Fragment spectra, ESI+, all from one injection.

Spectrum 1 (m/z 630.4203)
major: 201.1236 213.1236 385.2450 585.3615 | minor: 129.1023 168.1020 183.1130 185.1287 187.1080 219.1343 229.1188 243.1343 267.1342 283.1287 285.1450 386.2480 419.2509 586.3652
Best ion formula, uncertain: C29H56N7O8+. Retention time: 2.8 min.
Fragment ions: 585.3615 = C27H49N6O8+ loss of C2H7N; 419.2509 = C18H35N4O7+; 385.2450 = C18H33N4O5+; 285.1450 = C13H21N2O5+; 283.1287 = C13H19N2O5+; 267.1342 = C13H19N2O4+; 243.1343 = C11H19N2O4+; 229.1188 = C10H17N2O4+; 219.1343 = C9H19N2O4+; 213.1236 = C10H17N2O3+; 187.1080 = C8H15N2O3+; 185.1287 = C9H17N2O2+; 183.1130 = C9H15N2O2+; 168.1020 = C9H14NO2+; 129.1023 = C6H13N2O+

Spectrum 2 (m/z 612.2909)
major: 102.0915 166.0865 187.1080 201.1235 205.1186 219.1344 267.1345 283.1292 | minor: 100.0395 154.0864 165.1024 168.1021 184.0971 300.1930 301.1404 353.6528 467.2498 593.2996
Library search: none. Formula: undetermined. By mass alone: 168.1021 C9H14NO2+, 166.0865 C9H12NO2+, 165.1024 C9H13N2O+, 154.0864 C8H12NO2+, 102.0915 C5H12NO+, 100.0395 C4H6NO2+. Retention time: 3.0 min.

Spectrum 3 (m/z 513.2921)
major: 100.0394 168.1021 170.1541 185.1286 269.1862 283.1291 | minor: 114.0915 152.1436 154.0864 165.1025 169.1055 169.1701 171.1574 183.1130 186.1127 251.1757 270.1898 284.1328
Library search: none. Ranked ion formulas (unconfirmed): C24H41N4O8+ 0.13. By mass alone: 170.1541 C10H20NO+, 169.1701 C10H21N2+, 168.1021 C9H14NO2+, 165.1025 C9H13N2O+, 154.0864 C8H12NO2+, 152.1436 C10H18N+, 100.0394 C4H6NO2+. Retention time: 2.8 min.

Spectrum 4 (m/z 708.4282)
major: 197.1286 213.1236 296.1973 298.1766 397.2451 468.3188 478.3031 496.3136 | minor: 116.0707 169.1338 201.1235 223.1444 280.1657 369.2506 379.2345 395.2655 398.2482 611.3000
[M+H]+ of C34H57N7O9; probably CC(C)C(NC(=O)C(NC(=O)C1CCCN1C(=O)C(N)C(C)O)C(C)C)C(=O)NC(C(=O)N1CCCC1C(=O)N1CCCC1C(=O)O)C(C)C or a near isomer. Likely class: Polypeptides. Retention time: 2.7 min.
Fragment ions: 496.3136 = C24H42N5O6+; 478.3031 = C24H40N5O5+; 468.3188 = C23H42N5O5+; 397.2451 = C19H33N4O5+; 395.2655 = C20H35N4O4+; 379.2345 = C19H31N4O4+; 369.2506 = C18H33N4O4+; 298.1766 = C14H24N3O4+; 296.1973 = C15H26N3O3+; 280.1657 = C14H22N3O3+; 223.1444 = C12H19N2O2+; 213.1236 = C10H17N2O3+; 197.1286 = C10H17N2O2+; 169.1338 = C9H17N2O+; 116.0707 = C5H10NO2+
Ranked candidates for C34H57N7O9 [M+H]+: CC(C)C(NC(=O)C(NC(=O)C1CCCN1C(=O)C(N)C(C)O)C(C)C)C(=O)NC(C(=O)N1CCCC1C(=O)N1CCCC1C(=O)O)C(C)C, p=0.79; something else, p=0.21

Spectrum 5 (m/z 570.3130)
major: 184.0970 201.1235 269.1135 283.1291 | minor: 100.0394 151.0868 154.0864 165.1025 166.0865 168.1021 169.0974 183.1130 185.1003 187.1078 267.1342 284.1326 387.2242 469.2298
Best ion formula, uncertain: C26H44N5O9+. This ion alone may not settle the call. Retention time: 2.8 min.
Fragment ions: 469.2298 = C21H33N4O8+ loss of C5H11NO; 387.2242 = C17H31N4O6+ loss of C9H13NO3; 283.1291 = C13H19N2O5+; 269.1135 = C12H17N2O5+; 267.1342 = C13H19N2O4+; 187.1078 = C8H15N2O3+; 184.0970 = C9H14NO3+; 169.0974 = C8H13N2O2+; 166.0865 = C9H12NO2+; 165.1025 = C9H13N2O+; 154.0864 = C8H12NO2+; 151.0868 = C8H11N2O+; 100.0394 = C4H6NO2+

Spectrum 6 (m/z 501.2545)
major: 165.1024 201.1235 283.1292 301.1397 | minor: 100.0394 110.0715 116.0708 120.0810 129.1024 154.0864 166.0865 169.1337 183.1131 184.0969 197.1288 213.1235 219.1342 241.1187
Ion C22H37N4O9+, likely [M+H]+ of C22H36N4O9; structure open. Retention time: 2.8 min.
Fragment ions: 301.1397 = C13H21N2O6+; 283.1292 = C13H19N2O5+; 241.1187 = C11H17N2O4+; 219.1342 = C9H19N2O4+; 213.1235 = C10H17N2O3+; 197.1288 = C10H17N2O2+; 184.0969 = C9H14NO3+; 183.1131 = C9H15N2O2+; 169.1337 = C9H17N2O+; 166.0865 = C9H12NO2+; 165.1024 = C9H13N2O+; 154.0864 = C8H12NO2+; 129.1024 = C6H13N2O+; 120.0810 = C8H10N+; 116.0708 = C5H10NO2+; 110.0715 = C5H8N3+; 100.0394 = C4H6NO2+
Ranked candidates for C22H36N4O9 [M+H]+: O=C1CCC(=O)OC(=O)CCC(=O)N(O)CCCCCNC(=O)CCC(=O)N(O)CCCCCN1 (in silico), p=0.17; something else, p=0.83

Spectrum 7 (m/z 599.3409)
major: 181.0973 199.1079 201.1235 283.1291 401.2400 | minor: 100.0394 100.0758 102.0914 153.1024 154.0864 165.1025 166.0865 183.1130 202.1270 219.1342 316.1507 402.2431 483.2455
Ion C27H47N6O9+, likely [M+H]+ of C27H46N6O9; structure open. Likely class: Macrolactams. Retention time: 3.2 min.
Fragment ions: 483.2455 = C22H35N4O8+ loss of C5H12N2O; 401.2400 = C18H33N4O6+ loss of C9H14N2O3; 316.1507 = C13H22N3O6+; 283.1291 = C13H19N2O5+; 219.1342 = C9H19N2O4+; 199.1079 = C9H15N2O3+; 183.1130 = C9H15N2O2+; 181.0973 = C9H13N2O2+; 166.0865 = C9H12NO2+; 165.1025 = C9H13N2O+; 154.0864 = C8H12NO2+; 153.1024 = C8H13N2O+; 102.0914 = C5H12NO+; 100.0758 = C5H10NO+; 100.0394 = C4H6NO2+
Ranked candidates for C27H46N6O9 [M+H]+: O=C1CCC(=O)N(O)CCCCCNC(=O)CCC(=O)N(O)CCCCCNC(=O)CCC(=O)N(O)CCCC=CN1 (in silico), p=0.15; something else, p=0.85

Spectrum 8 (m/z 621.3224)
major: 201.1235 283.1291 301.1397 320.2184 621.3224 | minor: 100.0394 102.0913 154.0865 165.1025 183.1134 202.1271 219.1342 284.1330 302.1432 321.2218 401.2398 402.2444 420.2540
Best ion formula, uncertain: C27H46N6NaO9+. This ion alone may not settle the call. Retention time: 2.9 min.
Fragment ions: 621.3224 = C27H46N6NaO9+ precursor; 402.2444 = C15H36N3O9+; 401.2398 = C18H33N4O6+; 320.2184 = C14H30N3O5+; 301.1397 = C13H21N2O6+; 283.1291 = C13H19N2O5+; 219.1342 = C9H19N2O4+; 183.1134 = C9H15N2O2+; 165.1025 = C9H13N2O+; 154.0865 = C8H12NO2+; 102.0913 = C5H12NO+; 100.0394 = C4H6NO2+

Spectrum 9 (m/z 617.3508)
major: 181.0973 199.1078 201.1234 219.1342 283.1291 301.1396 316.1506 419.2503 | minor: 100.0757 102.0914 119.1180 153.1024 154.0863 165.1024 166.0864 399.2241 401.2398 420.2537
[M+H]+ of C27H48N6O10; a weak lead is O=C1CCC(=O)N(O)CCCCCNC(=O)CCC(=O)N(O)CCCCCN(O)C(=O)CCC(=O)N(O)CCCCCN1 or something close to it. Retention time: 2.9 min.
Fragment ions: 419.2503 = C18H35N4O7+ loss of C9H14N2O3; 401.2398 = C18H33N4O6+; 316.1506 = C13H22N3O6+; 301.1396 = C13H21N2O6+; 283.1291 = C13H19N2O5+; 219.1342 = C9H19N2O4+; 199.1078 = C9H15N2O3+; 181.0973 = C9H13N2O2+; 166.0864 = C9H12NO2+; 165.1024 = C9H13N2O+; 154.0863 = C8H12NO2+; 153.1024 = C8H13N2O+; 119.1180 = C5H15N2O+; 102.0914 = C5H12NO+; 100.0757 = C5H10NO+

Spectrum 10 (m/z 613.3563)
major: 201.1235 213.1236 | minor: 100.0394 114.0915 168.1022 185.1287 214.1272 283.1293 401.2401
Ion C28H49N6O9+, likely [M+H]+ of C28H48N6O9; structure open. Retention time: 3.1 min.
Fragment ions: 401.2401 = C18H33N4O6+; 283.1293 = C13H19N2O5+; 213.1236 = C10H17N2O3+; 185.1287 = C9H17N2O2+; 114.0915 = C6H12NO+

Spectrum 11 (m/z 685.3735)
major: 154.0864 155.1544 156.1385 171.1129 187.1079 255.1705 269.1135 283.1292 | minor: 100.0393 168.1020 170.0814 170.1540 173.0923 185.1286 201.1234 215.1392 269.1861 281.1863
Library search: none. Ranked ion formulas (unconfirmed): C34H57N2O10S+ 0.34. By mass alone: 173.0923 C7H13N2O3+, 171.1129 C8H15N2O2+, 170.1540 C10H20NO+, 170.0814 C8H12NO3+, 168.1020 C9H14NO2+, 156.1385 C9H18NO+, 155.1544 C9H19N2+, 154.0864 C8H12NO2+, 100.0393 C4H6NO2+. Retention time: 2.9 min.

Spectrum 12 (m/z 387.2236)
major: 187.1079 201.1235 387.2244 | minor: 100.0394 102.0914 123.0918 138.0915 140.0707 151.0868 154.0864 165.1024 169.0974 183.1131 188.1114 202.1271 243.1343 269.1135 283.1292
[M+H]+ of C17H30N4O6, probably Avaroferrin, O=C1CCC(=O)N(O)CCCCCNC(=O)CCC(=O)N(O)CCCCN1. Likely class: Macrolactams. Retention time: 2.7 min.
Fragment ions: 387.2244 = C17H31N4O6+ precursor; 283.1292 = C13H19N2O5+ loss of C4H12N2O; 269.1135 = C12H17N2O5+ loss of C5H14N2O; 243.1343 = C11H19N2O4+ loss of C6H12N2O2; 187.1079 = C8H15N2O3+; 183.1131 = C9H15N2O2+; 169.0974 = C8H13N2O2+; 165.1024 = C9H13N2O+; 154.0864 = C8H12NO2+; 151.0868 = C8H11N2O+; 140.0707 = C7H10NO2+; 102.0914 = C5H12NO+; 100.0394 = C4H6NO2+
Ranked candidates for C17H30N4O6 [M+H]+: Avaroferrin, O=C1CCC(=O)N(O)CCCCCNC(=O)CCC(=O)N(O)CCCCN1, p=0.72; something else, p=0.28

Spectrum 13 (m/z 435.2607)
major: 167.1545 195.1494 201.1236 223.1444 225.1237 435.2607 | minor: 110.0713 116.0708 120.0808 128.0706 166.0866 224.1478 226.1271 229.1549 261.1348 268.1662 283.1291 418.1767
Ion C22H35N4O5+, likely [M+H]+ of C22H34N4O5; structure open. Retention time: 3.1 min.
Fragment ions: 435.2607 = C22H35N4O5+ precursor; 283.1291 = C13H19N2O5+ loss of C9H16N2; 268.1662 = C13H22N3O3+ loss of C9H13NO2; 261.1348 = C13H17N4O2+ loss of C9H18O3; 229.1549 = C11H21N2O3+; 225.1237 = C11H17N2O3+; 223.1444 = C12H19N2O2+; 195.1494 = C11H19N2O+; 167.1545 = C10H19N2+; 166.0866 = C9H12NO2+; 128.0706 = C6H10NO2+; 120.0808 = C8H10N+; 116.0708 = C5H10NO2+; 110.0713 = C5H8N3+

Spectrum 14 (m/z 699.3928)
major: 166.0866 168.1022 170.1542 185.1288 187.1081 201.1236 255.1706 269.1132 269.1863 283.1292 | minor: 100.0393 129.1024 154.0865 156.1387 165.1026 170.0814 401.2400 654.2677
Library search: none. Ranked ion formulas (unconfirmed): C41H52FN4O5+ 0.41; C32H55N6O11+ 0.13. By mass alone: 170.1542 C10H20NO+, 170.0814 C8H12NO3+, 168.1022 C9H14NO2+, 166.0866 C9H12NO2+, 165.1026 C9H13N2O+, 156.1387 C9H18NO+, 154.0865 C8H12NO2+, 129.1024 C6H13N2O+, 100.0393 C4H6NO2+. Retention time: 2.9 min.

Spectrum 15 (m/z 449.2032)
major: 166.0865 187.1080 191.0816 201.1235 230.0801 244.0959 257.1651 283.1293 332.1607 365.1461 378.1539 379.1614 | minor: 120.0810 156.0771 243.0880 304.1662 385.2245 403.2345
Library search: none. Ranked ion formulas (unconfirmed): C21H29N4O7+ 0.28. By mass alone: 166.0865 C9H12NO2+, 156.0771 C6H10N3O2+, 120.0810 C8H10N+. Commonly read as 120.0810 (phenylalanine immonium), though other structures fit. Retention time: 3.0 min.

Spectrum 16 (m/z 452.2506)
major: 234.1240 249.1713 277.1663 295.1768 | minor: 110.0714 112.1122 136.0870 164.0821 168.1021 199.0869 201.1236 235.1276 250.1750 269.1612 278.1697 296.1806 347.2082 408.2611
Best ion formula, uncertain: C21H34N5O6+. Retention time: 2.9 min.
Fragment ions: 408.2611 = C20H34N5O4+ loss of CO2; 347.2082 = C18H27N4O3+ loss of C3H7NO3; 295.1768 = C14H23N4O3+ loss of C7H11NO3; 277.1663 = C14H21N4O2+ loss of C7H13NO4; 269.1612 = C12H21N4O3+ loss of C9H13NO3; 249.1713 = C13H21N4O+; 234.1240 = C12H16N3O2+; 168.1021 = C9H14NO2+; 164.0821 = C8H10N3O+; 136.0870 = C7H10N3+; 110.0714 = C5H8N3+

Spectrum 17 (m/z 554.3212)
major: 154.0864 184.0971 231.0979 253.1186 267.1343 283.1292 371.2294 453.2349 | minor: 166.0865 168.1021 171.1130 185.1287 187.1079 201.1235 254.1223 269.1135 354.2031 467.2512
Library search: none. Formula: undetermined. By mass alone: 171.1130 C8H15N2O2+, 168.1021 C9H14NO2+, 166.0865 C9H12NO2+, 154.0864 C8H12NO2+. Retention time: 2.8 min.

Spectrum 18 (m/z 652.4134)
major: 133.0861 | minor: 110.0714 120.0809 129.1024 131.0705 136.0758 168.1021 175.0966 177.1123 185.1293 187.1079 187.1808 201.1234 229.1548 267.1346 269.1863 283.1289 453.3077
[M+NH4]+ of C28H58O15, probably HO-PEG14-OH, OCCOCCOCCOCCOCCOCCOCCOCCOCCOCCOCCOCCOCCOCCO. A better scan would help confirm this. Retention time: 3.1 min.
Fragment ions: 177.1123 = C8H17O4+ (*CCOCCOCCOCCO); 175.0966 = C8H15O4+; 168.1021 = C9H14NO2+; 133.0861 = C6H13O3+ (*CCOCCOCCO); 131.0705 = C6H11O3+
Ranked candidates for C28H58O15 [M+NH4]+: HO-PEG14-OH, OCCOCCOCCOCCOCCOCCOCCOCCOCCOCCOCCOCCOCCOCCO, p=0.77; something else, p=0.23

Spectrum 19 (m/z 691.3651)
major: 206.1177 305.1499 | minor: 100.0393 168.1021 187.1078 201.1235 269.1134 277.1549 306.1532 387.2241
Best ion formula, uncertain: C33H51N6O10+. Retention time: 3.2 min.
Fragment ions: 305.1499 = C16H21N2O4+; 277.1549 = C15H21N2O3+; 206.1177 = C12H16NO2+; 187.1078 = C8H15N2O3+

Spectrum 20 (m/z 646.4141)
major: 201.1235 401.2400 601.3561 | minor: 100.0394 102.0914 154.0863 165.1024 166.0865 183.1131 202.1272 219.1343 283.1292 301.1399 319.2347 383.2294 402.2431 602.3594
Ion C29H56N7O9+, likely [M+H]+ of C29H55N7O9; structure open. Retention time: 3.0 min.
Fragment ions: 601.3561 = C27H49N6O9+ loss of C2H7N; 401.2400 = C18H33N4O6+; 301.1399 = C13H21N2O6+; 283.1292 = C13H19N2O5+; 183.1131 = C9H15N2O2+; 166.0865 = C9H12NO2+; 165.1024 = C9H13N2O+; 154.0863 = C8H12NO2+; 100.0394 = C4H6NO2+

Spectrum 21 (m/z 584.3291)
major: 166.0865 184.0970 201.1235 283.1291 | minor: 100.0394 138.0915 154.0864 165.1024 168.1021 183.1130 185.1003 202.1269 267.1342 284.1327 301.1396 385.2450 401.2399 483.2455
Ion C27H46N5O9+, likely [M+H]+ of C27H45N5O9; structure open. Retention time: 3.0 min.
Fragment ions: 483.2455 = C22H35N4O8+ loss of C5H11NO; 401.2399 = C18H33N4O6+ loss of C9H13NO3; 385.2450 = C18H33N4O5+ loss of C9H13NO4; 283.1291 = C13H19N2O5+; 267.1342 = C13H19N2O4+; 184.0970 = C9H14NO3+; 183.1130 = C9H15N2O2+; 166.0865 = C9H12NO2+; 165.1024 = C9H13N2O+; 154.0864 = C8H12NO2+; 100.0394 = C4H6NO2+

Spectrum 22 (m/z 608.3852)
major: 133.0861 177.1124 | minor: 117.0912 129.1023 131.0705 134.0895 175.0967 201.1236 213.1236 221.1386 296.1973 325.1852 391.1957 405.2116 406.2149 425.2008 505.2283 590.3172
[M+NH4]+ of C26H54O14, probably HO-PEG13-OH, OCCOCCOCCOCCOCCOCCOCCOCCOCCOCCOCCOCCOCCO. Likely class: Organooxygen compounds. Retention time: 3.0 min.
Fragment ions: 221.1386 = C10H21O5+ (*CCOCCOCCOCCOCCO); 177.1124 = C8H17O4+ (*CCOCCOCCOCCO); 175.0967 = C8H15O4+; 133.0861 = C6H13O3+ (*CCOCCOCCO); 131.0705 = C6H11O3+
Ranked candidates for C26H54O14 [M+NH4]+: HO-PEG13-OH, OCCOCCOCCOCCOCCOCCOCCOCCOCCOCCOCCOCCOCCO, p=0.88; something else, p=0.12

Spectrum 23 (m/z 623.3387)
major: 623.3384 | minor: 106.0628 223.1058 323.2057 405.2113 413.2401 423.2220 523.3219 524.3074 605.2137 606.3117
Best ion formula, uncertain: C29H47N6O9+. A better scan would help confirm this. Retention time: 3.1 min.

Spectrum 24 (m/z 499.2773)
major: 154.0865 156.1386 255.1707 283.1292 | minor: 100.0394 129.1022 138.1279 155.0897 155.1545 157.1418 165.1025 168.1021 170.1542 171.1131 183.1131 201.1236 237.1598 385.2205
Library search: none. Ranked ion formulas (unconfirmed): C23H39N4O8+ 0.08. By mass alone: 171.1131 C8H15N2O2+, 168.1021 C9H14NO2+, 165.1025 C9H13N2O+, 156.1386 C9H18NO+, 155.1545 C9H19N2+, 154.0865 C8H12NO2+, 100.0394 C4H6NO2+. Retention time: 2.7 min.

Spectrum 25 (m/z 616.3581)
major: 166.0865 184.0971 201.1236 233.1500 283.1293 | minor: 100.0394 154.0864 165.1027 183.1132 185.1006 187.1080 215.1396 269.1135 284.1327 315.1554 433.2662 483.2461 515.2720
Best ion formula, uncertain: C28H50N5O10+. A better scan would help confirm this. Retention time: 3.1 min.
Fragment ions: 515.2720 = C23H39N4O9+ loss of C5H11NO; 483.2461 = C22H35N4O8+ loss of C6H15NO2; 433.2662 = C19H37N4O7+ loss of C9H13NO3; 315.1554 = C14H23N2O6+; 283.1293 = C13H19N2O5+; 233.1500 = C10H21N2O4+; 184.0971 = C9H14NO3+; 183.1132 = C9H15N2O2+; 166.0865 = C9H12NO2+; 165.1027 = C9H13N2O+; 100.0394 = C4H6NO2+

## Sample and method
Organism: Streptomyces sp. CF124
MS platform: Q Exactive
Strain: Streptomyces sp. CF124
Extract: methanol-water (1:1)
Material: culture supernatant
Medium: R2A
Method: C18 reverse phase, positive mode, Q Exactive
Data set: Populus trees 153 microbial isolates
